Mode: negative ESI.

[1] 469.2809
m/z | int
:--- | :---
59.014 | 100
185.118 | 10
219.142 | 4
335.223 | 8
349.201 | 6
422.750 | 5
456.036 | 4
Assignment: Best ion formula, uncertain: C25H41O8-. (p = 0.89). CE 27.5.
Fragment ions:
335.223 C20H31O4- (C5H10O4 lost)
185.118 C10H17O3-
59.014 C2H3O2-

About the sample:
Source given for the study: Taxus wallichiana var. chinensis
Mass spectrometer: Q Exactive
Data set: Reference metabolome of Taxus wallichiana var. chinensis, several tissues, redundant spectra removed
